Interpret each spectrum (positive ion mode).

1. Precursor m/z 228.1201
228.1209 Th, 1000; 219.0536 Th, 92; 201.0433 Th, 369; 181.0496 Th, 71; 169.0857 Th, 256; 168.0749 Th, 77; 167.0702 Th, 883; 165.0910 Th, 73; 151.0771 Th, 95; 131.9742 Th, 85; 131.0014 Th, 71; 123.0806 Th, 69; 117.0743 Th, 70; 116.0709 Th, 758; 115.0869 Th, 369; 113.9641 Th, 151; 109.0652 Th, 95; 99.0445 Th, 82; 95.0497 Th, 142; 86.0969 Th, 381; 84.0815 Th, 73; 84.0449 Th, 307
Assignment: Ion formula probably C9H19NNaO4+. This ion alone may not settle the call. RT 36 s.

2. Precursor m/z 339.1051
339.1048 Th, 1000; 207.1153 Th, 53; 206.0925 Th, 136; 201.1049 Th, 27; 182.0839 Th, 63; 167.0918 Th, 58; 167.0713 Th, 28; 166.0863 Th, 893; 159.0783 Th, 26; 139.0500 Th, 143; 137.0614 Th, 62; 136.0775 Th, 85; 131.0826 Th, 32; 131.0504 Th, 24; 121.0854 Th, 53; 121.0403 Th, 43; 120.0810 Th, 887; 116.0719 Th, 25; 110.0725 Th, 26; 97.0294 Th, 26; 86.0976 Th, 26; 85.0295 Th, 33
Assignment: Fragments with one fitting formula: 139.0500 C6H7N2O2+, 120.0810 C8H10N+. Often a marker: 120.0810 (phenylalanine immonium); isomers are possible. No formula scored well. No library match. RT 37 s.

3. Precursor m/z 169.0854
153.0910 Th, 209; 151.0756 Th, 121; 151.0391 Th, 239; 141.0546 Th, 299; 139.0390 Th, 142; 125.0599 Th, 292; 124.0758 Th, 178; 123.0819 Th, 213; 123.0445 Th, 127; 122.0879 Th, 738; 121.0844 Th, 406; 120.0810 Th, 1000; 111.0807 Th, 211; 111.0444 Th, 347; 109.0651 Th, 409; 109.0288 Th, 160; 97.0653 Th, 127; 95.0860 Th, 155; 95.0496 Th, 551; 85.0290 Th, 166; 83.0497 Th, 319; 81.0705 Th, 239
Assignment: Neutral losses: C2H4 to 141.0546, C2H6O to 123.0445, C2H4O2 to 109.0651, C2H2O3 to 95.0860. Fragments with one fitting formula: 125.0599 C7H9O2+, 124.0758 C7H10NO+, 123.0445 C7H7O2+, 120.0810 C8H10N+, 111.0807 C7H11O+, 111.0444 C6H7O2+, 109.0651 C7H9O+, 109.0288 C6H5O2+, 97.0653 C6H9O+, 95.0860 C7H11+, 95.0496 C6H7O+, 85.0290 C4H5O2+, 83.0497 C5H7O+, 81.0705 C6H9+. Often a marker: 120.0810 (phenylalanine immonium); isomers are possible. No formula scored well. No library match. RT 37 s.

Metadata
Listed for the study as a whole: Homo sapiens, environmental samples
Instrument: Orbitrap (Q-Exactive)
Study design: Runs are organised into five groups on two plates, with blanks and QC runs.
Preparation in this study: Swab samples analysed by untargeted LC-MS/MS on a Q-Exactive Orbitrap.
This injection: material: swab
